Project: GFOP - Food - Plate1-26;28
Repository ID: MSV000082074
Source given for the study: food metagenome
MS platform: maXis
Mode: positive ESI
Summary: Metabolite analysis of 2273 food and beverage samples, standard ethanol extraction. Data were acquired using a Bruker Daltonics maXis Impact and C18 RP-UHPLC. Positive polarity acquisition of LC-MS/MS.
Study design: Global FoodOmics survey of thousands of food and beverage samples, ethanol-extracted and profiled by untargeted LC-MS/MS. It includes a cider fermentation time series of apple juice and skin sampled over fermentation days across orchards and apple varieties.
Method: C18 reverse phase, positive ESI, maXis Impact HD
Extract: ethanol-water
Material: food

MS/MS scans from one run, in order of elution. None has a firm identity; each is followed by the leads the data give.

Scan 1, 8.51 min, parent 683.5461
s [over 40%] | 353.2679
m [10 to 40%] | 354.2700, 507.4113
w [up to 10%] | 313.2731 [C19H37O3+], 508.4121, 681.4034
-> Composition C38H76NaO8+; not identified further. This scan alone may not settle the call.

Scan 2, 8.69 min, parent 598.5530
s [over 40%] | 598.5529 [precursor], 200.1649 [C11H22NO2+]
w [up to 10%] | 382.3692 [C24H48NO2+], 201.1686, 182.1554 [C11H20NO+], 271.2370, 383.3772, 202.1707, 580.5453, 456.4538
-> Tentative composition C35H72N3O4+.

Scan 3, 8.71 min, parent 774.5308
s [over 40%] | 306.2804 [C20H36NO+]
m [10 to 40%] | 307.2841, 340.2861 [C20H38NO3+], 198.1498 [C11H20NO2+], 615.4979 [C39H67O5+], 338.2704 [C20H36NO3+]
w [up to 10%] | 320.2581 [C20H34NO2+], 238.1800 [C14H24NO2+], 337.2744 [C21H37O3+], 616.5044
-> Tentatively the lipid PS 35:2 (C41H76NO10P, [M+H]+).

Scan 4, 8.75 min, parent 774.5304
s [over 40%] | 306.2807 [C20H36NO+]
m [10 to 40%] | 613.4847, 307.2819, 615.4991 [C39H67O5+]
w [up to 10%] | 337.2733 [C21H37O3+], 338.2713 [C20H36NO3+], 320.2601 [C20H34NO2+], 238.1814 [C14H24NO2+], 198.1514, 616.5070 [C35H71NO5P+]
-> Tentatively the lipid PS 35:2 (C41H76NO10P, [M+H]+).

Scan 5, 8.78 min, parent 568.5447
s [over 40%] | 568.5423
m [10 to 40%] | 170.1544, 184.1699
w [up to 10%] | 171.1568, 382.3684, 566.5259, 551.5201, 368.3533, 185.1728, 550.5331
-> Tentative formulas, best first: C39H70NO+ (62% of fragment height); C34H70N3O3+ (76% of fragment height). Top candidate: [M+H]+ of C39H69NO. Under C39H70NO+: assigned ions: 551.5201 C39H67O+, 550.5331 C39H68N+, 184.1699 C11H22NO+, 170.1544 C10H20NO+.

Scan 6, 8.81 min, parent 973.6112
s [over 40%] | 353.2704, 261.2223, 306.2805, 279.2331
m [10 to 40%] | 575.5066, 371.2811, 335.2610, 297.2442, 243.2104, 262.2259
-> Not annotated.

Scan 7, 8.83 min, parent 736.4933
s [over 40%] | 304.2647 [C20H34NO+]
m [10 to 40%] | 306.2795 [C20H36NO+], 305.2672
w [up to 10%] | 307.2831, 335.2592 [C21H35O3+], 302.2491, 184.0745, 333.2458, 595.4712, 736.4936 [precursor]
-> Tentative composition C41H71NO8P+. Likely class: Glycerophospholipids.
Chance of each structure for C41H70NO8P [M+H]+: LNAPE 36:6|LNAPE 18:3/N-18:3, CCC=CCC=CCC=CCCCCCCCC(=O)NCCOP(=O)(O)OCC(O)COC(=O)CCCCCCCC=CCC=CCC=CCC, p=0.30; none of these, p=0.70

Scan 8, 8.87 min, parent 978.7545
s [over 40%] | 306.2797 [C20H36NO+], 575.5057 [C37H67O4+]
m [10 to 40%] | 282.2798 [C18H36NO+], 307.2838, 576.5087, 599.5059 [C39H67O4+]
w [up to 10%] | 304.2645 [C20H34NO+], 577.5165, 600.5132 [C35H71NO4P+], 975.5681
-> Ion C57H105NO9P+, likely [M+H]+ of C57H104NO9P; structure open. Likely class: Glycerophospholipids.
Chance of each structure for C57H104NO9P [M+H]+: CCCCCC=CCC=CCCCCCCCC(=O)NCCOP(=O)(O)OCC(COC(=O)CCCCCCCCCCCCCCC)OC(=O)CCCCCCCC=CCC=CCCCCC, p=0.30; CCCCCC=CCC=CCCCCCCCC(=O)NCCOP(=O)(O)OCC(COC(=O)CCCCCCCC=CCC=CCCCCC)OC(=O)CCCCCCCCCCCCCCC, p=0.25; none of these, p=0.45

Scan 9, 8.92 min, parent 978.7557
s [over 40%] | 306.2799 [C20H36NO+], 575.5059 [C37H67O4+]
m [10 to 40%] | 282.2806 [C18H36NO+], 576.5081, 307.2840, 599.5055 [C39H67O4+]
w [up to 10%] | 283.2845, 304.2665, 308.2903, 600.5090
-> Ion C57H105NO9P+, likely [M+H]+ of C57H104NO9P; structure open. Likely class: Glycerophospholipids.
Chance of each structure for C57H104NO9P [M+H]+: CCCCCC=CCC=CCCCCCCCC(=O)NCCOP(=O)(O)OCC(COC(=O)CCCCCCCCCCCCCCC)OC(=O)CCCCCCCC=CCC=CCCCCC, p=0.30; CCCCCC=CCC=CCCCCCCCC(=O)NCCOP(=O)(O)OCC(COC(=O)CCCCCCCC=CCC=CCCCCC)OC(=O)CCCCCCCCCCCCCCC, p=0.25; none of these, p=0.45

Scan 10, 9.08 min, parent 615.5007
s [over 40%] | 615.4995 [precursor]
m [10 to 40%] | 597.4904 [C39H65O4+ loss of H2O], 612.5717
w [up to 10%] | 523.4534 [C36H59O2+ loss of C3H8O3], 261.2219 [C18H29O+], 598.4938, 337.2748 [C21H37O3+], 613.5717, 541.4634 [C36H61O3+ loss of C3H6O2], 109.1018 [C8H13+]
-> Ion C39H67O5+, likely [M+H]+ of C39H66O5; structure open.

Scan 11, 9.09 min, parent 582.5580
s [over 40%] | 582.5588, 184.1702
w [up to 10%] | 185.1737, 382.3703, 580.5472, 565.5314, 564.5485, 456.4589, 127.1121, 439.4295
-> Tentative formulas, best first: C35H72N3O3+ (69% of fragment height). Top candidate: [M+H]+ of C35H71N3O3. Under C35H72N3O3+: main product ions: 565.5314 C35H69N2O3+, 382.3703 C24H48NO2+, 184.1702 C11H22NO+.

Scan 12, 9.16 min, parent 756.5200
s [over 40%] | 597.4898, 598.4936
m [10 to 40%] | 163.0391 [C9H7O3+]
w [up to 10%] | 599.5001, 317.2498 [C21H33O2+], 304.2649 [C20H34NO+], 184.0743 [C5H15NO4P+], 337.2749 [C21H37O3+], 306.2808 [C20H36NO+], 261.2212 [C18H29O+]
-> Tentative composition C41H75NO9P+.

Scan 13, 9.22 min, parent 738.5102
s [over 40%] | 306.2801 [C20H36NO+]
m [10 to 40%] | 307.2833, 304.2643 [C20H34NO+]
w [up to 10%] | 335.2597 [C21H35O3+], 337.2745 [C21H37O3+], 308.2863, 305.2672, 597.4879, 338.2781, 336.2628
-> Tentatively CCC=CCC=CCC=CCCCCCCCC(=O)OCC(O)COP(=O)(O)OCCNC(=O)CCCCCCCC=CCC=CCCCCC or a related isomer (C41H72NO8P, [M+H]+). Likely class: Glycerophospholipids.
Chance of each structure for C41H72NO8P [M+H]+: CCC=CCC=CCC=CCCCCCCCC(=O)OCC(O)COP(=O)(O)OCCNC(=O)CCCCCCCC=CCC=CCCCCC, p=0.51; none of these, p=0.49

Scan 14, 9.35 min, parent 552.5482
s [over 40%] | 552.5482 [precursor], 170.1542 [C10H20NO+]
w [up to 10%] | 366.3766, 184.1709 [C11H22NO+], 171.1581, 550.6306, 241.2267 [C14H29N2O+], 367.3773, 550.5308, 440.4558
-> Ion C34H70N3O2+, likely [M+H]+ of C34H69N3O2; structure open. Likely class: Fatty Acyls.
Chance of each structure for C34H69N3O2 [M+H]+: CCCCCCCCCCCCCCCCCCCC(=O)NCCCCNCCCNC(=O)CCCCCC (in silico), p=0.12; none of these, p=0.88

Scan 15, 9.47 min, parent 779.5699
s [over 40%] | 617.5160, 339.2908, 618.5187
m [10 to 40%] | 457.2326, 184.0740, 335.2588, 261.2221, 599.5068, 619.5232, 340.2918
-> Precursor loses C6H10O5 to 617.5160, C6H12O6 to 599.5068.

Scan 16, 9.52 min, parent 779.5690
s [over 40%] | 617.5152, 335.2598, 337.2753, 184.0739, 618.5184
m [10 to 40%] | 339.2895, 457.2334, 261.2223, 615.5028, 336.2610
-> Precursor loses C6H10O5 to 617.5152.

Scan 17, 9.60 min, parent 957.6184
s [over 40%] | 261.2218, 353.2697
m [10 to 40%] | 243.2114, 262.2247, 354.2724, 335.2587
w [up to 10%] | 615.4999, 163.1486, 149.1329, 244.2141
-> Fragments with one fitting formula: 163.1486 C12H19+, 149.1329 C11H17+.

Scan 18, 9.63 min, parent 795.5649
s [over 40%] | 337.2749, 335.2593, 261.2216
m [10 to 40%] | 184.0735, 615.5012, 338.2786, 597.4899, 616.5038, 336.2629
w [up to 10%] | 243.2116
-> Precursor loses C6H12O6 to 615.5012.

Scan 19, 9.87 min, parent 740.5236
s [over 40%] | 308.2955 [C20H38NO+]
m [10 to 40%] | 304.2647 [C20H34NO+], 309.2982, 306.2792 [C20H36NO+]
w [up to 10%] | 339.2890 [C21H39O3+], 305.2677, 335.2590 [C21H35O3+], 307.2841, 310.3035, 340.2925
-> Tentatively CCC=CCC=CCC=CCCCCCCCC(=O)OCC(O)COP(=O)(O)OCCNC(=O)CCCCCCCC=CCCCCCCCC or a related isomer (C41H74NO8P, [M+H]+). Likely class: Glycerophospholipids.
Chance of each structure for C41H74NO8P [M+H]+: CCC=CCC=CCC=CCCCCCCCC(=O)OCC(O)COP(=O)(O)OCCNC(=O)CCCCCCCC=CCCCCCCCC, p=0.40; none of these, p=0.60

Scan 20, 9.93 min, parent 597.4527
s [over 40%] | 319.2251 [C18H32NaO3+]
m [10 to 40%] | 301.2162, 320.2295
w [up to 10%] | 302.2223, 95.0874, 147.1178, 123.1152, 558.0243, 279.2323, 170.1589
-> Tentative composition C36H62NaO5+.
Chance of each structure for C36H62O5 [M+Na]+: CCC=CCC=CCC(O)CCCCCCCCC(=O)OC(CC=CCC=CCC)CCCCCCCCC(=O)O, p=0.10; CCC=CCCC(O)CC=CCCCCCCCC(=O)OC(CC=CCCCCCCCC(=O)O)CCC=CCC, p=0.05; none of these, p=0.85

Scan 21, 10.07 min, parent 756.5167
s [over 40%] | 433.2357 [C21H38O7P+], 306.2803 [C20H36NO+], 322.2757 [C20H36NO2+], 184.0732 [C5H15NO4P+]
m [10 to 40%] | 307.2819, 434.2405, 308.2953 [C20H38NO+], 304.2652 [C20H34NO+], 320.2591 [C20H34NO2+], 736.4811
-> Tentative composition C41H75NO9P+.
Chance of each structure for C41H74NO9P [M+H]+: CCCCCC=CCC=CCCCCCCCC(=O)NCCOP(=O)(O)OCC(COC(C)=O)OC(=O)CCCCC=CCCCCCCCCC, p=0.13; CCCCCC=CCC=CCCCCCCCC(=O)NCCOP(=O)(O)OCC(COC(=O)CCCCC=CCCCCCCCCC)OC(C)=O, p=0.07; CCCCC=CCCCCCCCC(=O)OC(COC(=O)CCC)COP(=O)(O)OCCNC(=O)CCCCCCCC=CCC=CCCCCC, p=0.07; CCCCC=CCCCCCCCC(=O)OCC(COP(=O)(O)OCCNC(=O)CCCCCCCC=CCC=CCCCCC)OC(=O)CCC, p=0.03; none of these, p=0.70

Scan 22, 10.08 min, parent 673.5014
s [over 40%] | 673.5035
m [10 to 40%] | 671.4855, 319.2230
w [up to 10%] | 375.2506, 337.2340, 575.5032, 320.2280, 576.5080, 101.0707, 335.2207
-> Tentative composition C39H70NaO7+. This scan alone may not settle the call.

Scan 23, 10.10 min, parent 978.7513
s [over 40%] | 306.2794 [C20H36NO+], 575.5043 [C37H67O4+]
m [10 to 40%] | 282.2796 [C18H36NO+], 307.2842, 576.5081, 599.5031 [C39H67O4+]
w [up to 10%] | 600.5087, 577.5112, 283.2834, 308.2896
-> Ion C57H105NO9P+, likely [M+H]+ of C57H104NO9P; structure open. Likely class: Glycerophospholipids.
Chance of each structure for C57H104NO9P [M+H]+: CCCCCC=CCC=CCCCCCCCC(=O)NCCOP(=O)(O)OCC(COC(=O)CCCCCCCCCCCCCCC)OC(=O)CCCCCCCC=CCC=CCCCCC, p=0.30; CCCCCC=CCC=CCCCCCCCC(=O)NCCOP(=O)(O)OCC(COC(=O)CCCCCCCC=CCC=CCCCCC)OC(=O)CCCCCCCCCCCCCCC, p=0.25; none of these, p=0.45

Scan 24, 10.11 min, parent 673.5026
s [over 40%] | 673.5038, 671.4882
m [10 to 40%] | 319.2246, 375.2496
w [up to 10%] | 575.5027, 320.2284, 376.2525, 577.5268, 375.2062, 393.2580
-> Tentative composition C39H70NaO7+. This scan alone may not settle the call.

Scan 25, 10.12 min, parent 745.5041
s [over 40%] | 313.2739 [C19H37O3+], 335.2584 [C21H35O3+]
m [10 to 40%] | 305.2692 [C17H37O4+], 304.2646, 314.2786, 336.2619
w [up to 10%] | 306.2715, 309.3006, 308.2950, 601.5200 [C39H69O4+]
-> Ion C40H74O10P+, likely [M+H]+ of C40H73O10P; structure open. Likely class: Glycerophospholipids.

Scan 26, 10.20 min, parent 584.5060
s [over 40%] | 306.2797 [C20H36NO+]
m [10 to 40%] | 324.2905 [C20H38NO2+], 307.2823
w [up to 10%] | 304.2640 [C20H34NO+], 584.5049 [precursor], 558.0151, 325.2939, 305.2691, 261.2208, 308.2859
-> Ion C38H66NO3+, likely [M+H]+ of C38H65NO3; structure open. Likely class: Fatty Acyls.
Chance of each structure for C38H65NO3 [M+H]+: CCC=CCC=CCC=CCCCCCCCC(=O)NCCOC(=O)CCCCCCCC=CCC=CCCCCC (in silico), p=0.11; none of these, p=0.89

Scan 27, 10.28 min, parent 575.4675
s [over 40%] | 279.2325 [C18H31O2+]
m [10 to 40%] | 95.0856 [C7H11+], 280.2370, 261.2197, 109.1010 [C8H13+], 123.1176 [C9H15+], 135.1169 [C10H15+], 81.0709 [C6H9+], 137.1330 [C10H17+]
w [up to 10%] | 147.1181 [C11H15+]
-> Tentative composition C36H63O5+.

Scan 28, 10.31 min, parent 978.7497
s [over 40%] | 306.2797 [C20H36NO+], 575.5055 [C37H67O4+]
m [10 to 40%] | 282.2797 [C18H36NO+], 576.5078, 307.2831, 599.5037 [C39H67O4+]
w [up to 10%] | 600.5059, 283.2827, 577.5095, 308.2892
-> Ion C57H105NO9P+, likely [M+H]+ of C57H104NO9P; structure open.
Chance of each structure for C57H104NO9P [M+H]+: CCCCCC=CCC=CCCCCCCCC(=O)NCCOP(=O)(O)OCC(COC(=O)CCCCCCCCCCCCCCC)OC(=O)CCCCCCCC=CCC=CCCCCC, p=0.30; CCCCCC=CCC=CCCCCCCCC(=O)NCCOP(=O)(O)OCC(COC(=O)CCCCCCCC=CCC=CCCCCC)OC(=O)CCCCCCCCCCCCCCC, p=0.25; none of these, p=0.45

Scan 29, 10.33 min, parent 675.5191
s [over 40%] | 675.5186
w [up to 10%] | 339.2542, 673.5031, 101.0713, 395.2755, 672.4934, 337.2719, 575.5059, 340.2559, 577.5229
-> Tentative composition C39H72NaO7+.

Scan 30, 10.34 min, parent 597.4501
s [over 40%] | 319.2245 [C18H32NaO3+]
m [10 to 40%] | 320.2275, 306.2800
w [up to 10%] | 597.4486 [precursor], 322.2742, 307.2789, 321.2296, 324.2895, 301.2133, 595.4241
-> Tentative composition C36H62NaO5+. This scan alone may not settle the call.

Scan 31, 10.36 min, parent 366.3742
s [over 40%] | 144.1380 [C8H18NO+]
m [10 to 40%] | 366.3783 [precursor], 114.0906, 109.1059, 149.1331 [C11H17+], 170.1555, 135.1167 [C10H15+], 349.3521
-> Ion C24H48NO+, likely [M+H]+ of C24H47NO; structure open.

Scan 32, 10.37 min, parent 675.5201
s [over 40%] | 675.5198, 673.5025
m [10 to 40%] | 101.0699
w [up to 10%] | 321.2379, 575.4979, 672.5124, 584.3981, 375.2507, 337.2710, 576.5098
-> Tentative composition C39H72NaO7+. This scan alone may not settle the call.

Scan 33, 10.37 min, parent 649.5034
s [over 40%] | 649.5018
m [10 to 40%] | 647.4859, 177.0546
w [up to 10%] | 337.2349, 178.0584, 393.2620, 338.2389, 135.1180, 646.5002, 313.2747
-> Tentative composition C37H70NaO7+.

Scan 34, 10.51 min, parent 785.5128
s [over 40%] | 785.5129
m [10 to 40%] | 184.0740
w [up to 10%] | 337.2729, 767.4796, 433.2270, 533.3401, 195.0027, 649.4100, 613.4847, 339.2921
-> No confident match or formula.
